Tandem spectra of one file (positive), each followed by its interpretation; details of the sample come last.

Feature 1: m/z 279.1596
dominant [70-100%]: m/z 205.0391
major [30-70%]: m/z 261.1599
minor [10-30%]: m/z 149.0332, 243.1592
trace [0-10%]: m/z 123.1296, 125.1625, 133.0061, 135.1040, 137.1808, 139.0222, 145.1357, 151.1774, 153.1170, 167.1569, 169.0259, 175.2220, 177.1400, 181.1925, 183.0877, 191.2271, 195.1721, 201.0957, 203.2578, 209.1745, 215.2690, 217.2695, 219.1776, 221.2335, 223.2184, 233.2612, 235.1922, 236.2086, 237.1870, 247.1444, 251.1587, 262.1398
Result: Ion formula C16H23O4+; adduct and structure open. A better scan would help confirm this. Some main peaks are unassigned, so the spectrum may be mixed. Retention 206 s.

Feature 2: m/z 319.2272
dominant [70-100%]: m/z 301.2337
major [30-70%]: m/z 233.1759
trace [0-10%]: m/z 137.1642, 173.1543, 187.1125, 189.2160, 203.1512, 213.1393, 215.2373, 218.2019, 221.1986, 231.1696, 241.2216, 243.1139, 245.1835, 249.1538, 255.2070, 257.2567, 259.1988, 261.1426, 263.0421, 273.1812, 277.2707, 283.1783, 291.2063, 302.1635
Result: Ion formula C20H31O3+; adduct and structure open. A better scan would help confirm this. Some main peaks are unassigned, so the spectrum may be mixed. Retention 190 s.

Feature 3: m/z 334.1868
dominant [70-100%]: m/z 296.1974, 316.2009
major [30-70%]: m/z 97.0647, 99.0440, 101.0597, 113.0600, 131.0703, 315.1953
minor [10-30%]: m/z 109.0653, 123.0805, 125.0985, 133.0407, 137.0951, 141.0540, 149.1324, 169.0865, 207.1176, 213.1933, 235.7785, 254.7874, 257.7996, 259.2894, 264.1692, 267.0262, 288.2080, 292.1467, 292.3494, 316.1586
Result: Ion formula C15H28NO7+; adduct and structure open. A better scan would help confirm this. Retention 201 s.

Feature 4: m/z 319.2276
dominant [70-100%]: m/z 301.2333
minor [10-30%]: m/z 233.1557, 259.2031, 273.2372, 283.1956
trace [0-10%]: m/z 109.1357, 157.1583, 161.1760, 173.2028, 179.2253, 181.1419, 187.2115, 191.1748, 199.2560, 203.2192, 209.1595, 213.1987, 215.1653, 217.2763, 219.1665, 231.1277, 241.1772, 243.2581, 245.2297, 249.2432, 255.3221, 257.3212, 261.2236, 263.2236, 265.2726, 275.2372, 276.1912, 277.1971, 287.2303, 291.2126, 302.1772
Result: Ion formula C20H31O3+; adduct and structure open. A better scan would help confirm this. Some main peaks are unassigned, so the spectrum may be mixed. Retention 203 s.

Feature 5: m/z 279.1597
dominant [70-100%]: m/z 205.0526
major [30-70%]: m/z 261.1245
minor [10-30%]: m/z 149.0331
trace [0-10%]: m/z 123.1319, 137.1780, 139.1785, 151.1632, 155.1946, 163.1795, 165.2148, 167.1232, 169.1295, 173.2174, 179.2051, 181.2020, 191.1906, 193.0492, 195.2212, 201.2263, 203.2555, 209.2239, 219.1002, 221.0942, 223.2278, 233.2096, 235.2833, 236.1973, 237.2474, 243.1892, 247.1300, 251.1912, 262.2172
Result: Ion formula C16H23O4+; adduct and structure open. A better scan would help confirm this. Some main peaks are unassigned, so the spectrum may be mixed. Retention 187 s.

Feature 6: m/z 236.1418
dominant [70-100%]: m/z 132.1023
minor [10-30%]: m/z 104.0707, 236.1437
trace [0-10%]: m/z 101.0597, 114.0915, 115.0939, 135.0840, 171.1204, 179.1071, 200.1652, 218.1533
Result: Fragments with one fitting formula: 132.1023 C6H14NO2+, 114.0915 C6H12NO+, 104.0707 C4H10NO2+, 101.0597 C5H9O2+. Retention 191 s.

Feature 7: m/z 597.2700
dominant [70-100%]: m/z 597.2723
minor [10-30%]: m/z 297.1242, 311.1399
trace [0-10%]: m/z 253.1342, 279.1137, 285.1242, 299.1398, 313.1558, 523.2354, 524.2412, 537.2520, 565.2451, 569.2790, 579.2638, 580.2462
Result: C34H37N4O6+; most likely C34H36N4O6 as [M+H]+. No structure assigned. Class: Tetrapyrroles and derivatives. Retention 180 s.
Structure candidates for C34H36N4O6 [M+H]+, most likely first: C=CC1=C(C)C(C=c2[nH]c(=Cc3[nH]c(C=C4NC(=O)C(C)=C4C=C)c(C)c3CCC(=O)O)c(CCC(=O)OC)c2C)=NC1=O (in silico) 0.05; C=CC1=C(C)C(C=c2[nH]c(=Cc3[nH]c(C=C4NC(=O)C(C)=C4C=C)c(C)c3CCC(=O)OC)c(CCC(=O)O)c2C)=NC1=O (in silico) 0.05; not listed 0.90

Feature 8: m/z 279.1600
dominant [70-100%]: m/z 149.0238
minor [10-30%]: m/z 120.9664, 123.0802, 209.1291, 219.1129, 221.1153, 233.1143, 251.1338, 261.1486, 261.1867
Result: C16H23O4+; most likely C16H22O4 as [M+H]+. No structure assigned. Class: Benzene and substituted derivatives. Retention 178 s.
Structure candidates for C16H22O4 [M+H]+, most likely first: Dibutyl phthalate, CCCCOC(=O)c1ccccc1C(=O)OCCCC 0.35; not listed 0.65

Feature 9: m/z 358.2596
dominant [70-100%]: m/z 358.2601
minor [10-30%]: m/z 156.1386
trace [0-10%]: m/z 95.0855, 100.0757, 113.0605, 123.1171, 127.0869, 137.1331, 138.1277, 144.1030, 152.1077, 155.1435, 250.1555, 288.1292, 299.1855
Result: Tentative formulas, best first: C19H36NO5+ (score 0.79, explains 76%). Top candidate: [M+H]+ of C19H35NO5. Fragments with one fitting formula: 156.1386 C9H18NO+, 155.1435 C10H19O+, 137.1331 C10H17+, 123.1171 C9H15+, 100.0757 C5H10NO+. Retention 196 s.

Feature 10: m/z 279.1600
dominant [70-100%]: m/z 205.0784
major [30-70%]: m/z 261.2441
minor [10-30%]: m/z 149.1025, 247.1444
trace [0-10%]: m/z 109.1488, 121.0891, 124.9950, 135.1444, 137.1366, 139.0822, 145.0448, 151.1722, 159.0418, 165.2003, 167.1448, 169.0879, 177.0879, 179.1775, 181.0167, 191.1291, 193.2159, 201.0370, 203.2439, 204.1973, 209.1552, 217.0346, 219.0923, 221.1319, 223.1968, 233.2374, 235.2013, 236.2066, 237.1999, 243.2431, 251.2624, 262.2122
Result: Ion formula C16H23O4+; adduct and structure open. A better scan would help confirm this. Some main peaks are unassigned, so the spectrum may be mixed. Retention 178 s.

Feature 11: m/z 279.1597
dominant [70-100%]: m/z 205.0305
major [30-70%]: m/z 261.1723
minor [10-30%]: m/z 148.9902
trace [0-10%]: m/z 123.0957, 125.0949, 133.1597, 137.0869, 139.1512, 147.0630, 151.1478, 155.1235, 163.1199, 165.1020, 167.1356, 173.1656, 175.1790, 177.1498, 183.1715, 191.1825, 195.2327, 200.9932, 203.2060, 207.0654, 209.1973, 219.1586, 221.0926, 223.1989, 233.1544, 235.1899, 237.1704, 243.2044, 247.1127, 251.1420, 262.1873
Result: Tentative composition C16H23O4+. Some main peaks are unassigned, so the spectrum may be mixed. Retention 195 s.

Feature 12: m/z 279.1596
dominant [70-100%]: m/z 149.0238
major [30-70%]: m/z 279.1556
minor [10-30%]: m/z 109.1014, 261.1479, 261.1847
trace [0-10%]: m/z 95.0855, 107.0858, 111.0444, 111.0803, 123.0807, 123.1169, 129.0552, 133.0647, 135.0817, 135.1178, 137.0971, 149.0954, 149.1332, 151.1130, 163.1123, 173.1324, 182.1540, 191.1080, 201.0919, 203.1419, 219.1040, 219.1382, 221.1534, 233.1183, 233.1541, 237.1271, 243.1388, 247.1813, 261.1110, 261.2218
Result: C16H23O4+; most likely C16H22O4 as [M+H]+. No structure assigned. Retention 205 s.
Structure candidates for C16H22O4 [M+H]+, most likely first: Dibutyl phthalate, CCCCOC(=O)c1ccccc1C(=O)OCCCC 0.15; Octyl hydrogen phthalate, CCCCCCCCOC(=O)c1ccccc1C(=O)O 0.03; not listed 0.82

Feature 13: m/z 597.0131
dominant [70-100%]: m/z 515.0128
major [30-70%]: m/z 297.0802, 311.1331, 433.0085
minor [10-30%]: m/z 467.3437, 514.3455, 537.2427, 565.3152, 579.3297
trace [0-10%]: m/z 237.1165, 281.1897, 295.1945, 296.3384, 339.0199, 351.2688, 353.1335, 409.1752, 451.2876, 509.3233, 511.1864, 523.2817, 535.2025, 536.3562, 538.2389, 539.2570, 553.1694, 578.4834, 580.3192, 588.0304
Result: Likely salt cluster ion: C14H21O14Na8+. A better scan would help confirm this. Retention 171 s.

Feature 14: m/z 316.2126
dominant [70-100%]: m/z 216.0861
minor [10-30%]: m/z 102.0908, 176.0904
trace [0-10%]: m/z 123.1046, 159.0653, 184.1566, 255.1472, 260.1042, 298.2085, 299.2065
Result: Ion formula C16H30NO5+; adduct and structure open. A better scan would help confirm this. Retention 185 s.

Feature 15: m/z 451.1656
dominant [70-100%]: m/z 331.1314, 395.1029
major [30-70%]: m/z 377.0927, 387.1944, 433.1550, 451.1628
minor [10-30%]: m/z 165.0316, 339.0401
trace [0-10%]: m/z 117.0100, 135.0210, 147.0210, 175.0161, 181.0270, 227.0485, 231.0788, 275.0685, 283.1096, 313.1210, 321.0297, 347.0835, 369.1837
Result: Tentative formulas, best first: C19H33O8P2+ (score 0.58, explains 97%). Top candidate: [M+H]+ of C19H32O8P2. Mass differences fit H2O to 433.1550, C4H8 to 395.1029. Retention 197 s.

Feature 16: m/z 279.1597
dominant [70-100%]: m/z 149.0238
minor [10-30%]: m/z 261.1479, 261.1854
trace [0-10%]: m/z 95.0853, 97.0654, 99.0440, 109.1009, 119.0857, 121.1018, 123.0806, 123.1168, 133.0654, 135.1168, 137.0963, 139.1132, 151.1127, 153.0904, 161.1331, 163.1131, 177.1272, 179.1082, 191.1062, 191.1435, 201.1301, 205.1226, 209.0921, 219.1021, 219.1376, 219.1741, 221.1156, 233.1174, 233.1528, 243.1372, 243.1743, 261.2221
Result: C16H23O4+; most likely C16H22O4 as [M+H]+. No structure assigned. Class: Benzene and substituted derivatives. Retention 194 s.
Structure candidates for C16H22O4 [M+H]+, most likely first: Dibutyl phthalate, CCCCOC(=O)c1ccccc1C(=O)OCCCC 0.17; MEHP, CCCCC(CC)COC(=O)c1ccccc1C(=O)O 0.04; Octyl hydrogen phthalate, CCCCCCCCOC(=O)c1ccccc1C(=O)O 0.04; not listed 0.75

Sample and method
MS platform: LTQ Velos ETD
This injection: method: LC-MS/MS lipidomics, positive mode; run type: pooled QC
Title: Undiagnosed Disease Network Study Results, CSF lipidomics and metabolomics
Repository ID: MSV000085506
